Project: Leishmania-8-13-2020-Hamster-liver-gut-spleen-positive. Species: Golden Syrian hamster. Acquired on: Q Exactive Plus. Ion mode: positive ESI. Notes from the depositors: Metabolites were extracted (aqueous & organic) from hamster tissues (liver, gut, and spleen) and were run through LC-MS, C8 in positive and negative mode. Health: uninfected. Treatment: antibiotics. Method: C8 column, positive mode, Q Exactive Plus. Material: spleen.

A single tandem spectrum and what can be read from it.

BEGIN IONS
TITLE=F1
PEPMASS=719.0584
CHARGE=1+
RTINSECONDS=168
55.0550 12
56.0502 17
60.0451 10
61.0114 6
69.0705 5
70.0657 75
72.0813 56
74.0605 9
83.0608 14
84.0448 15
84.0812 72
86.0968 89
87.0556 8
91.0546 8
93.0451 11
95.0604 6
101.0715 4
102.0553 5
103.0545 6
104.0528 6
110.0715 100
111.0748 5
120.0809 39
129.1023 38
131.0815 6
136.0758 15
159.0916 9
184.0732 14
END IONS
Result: Low-mass fragments fit 159.0916 C10H11N2+, 131.0815 C5H11N2O2+, 120.0809 C8H10N+, 110.0715 C5H8N3+, 103.0545 C8H7+, 95.0604 C5H7N2+, 93.0451 C5H5N2+, 91.0546 C7H7+, 87.0556 C3H7N2O+, 86.0968 C5H12N+, 84.0812 C5H10N+, 84.0448 C4H6NO+, 83.0608 C4H7N2+, 74.0605 C3H8NO+, 72.0813 C4H10N+, 70.0657 C4H8N+, 60.0451 C2H6NO+, 56.0502 C3H6N+, 55.0550 C4H7+.
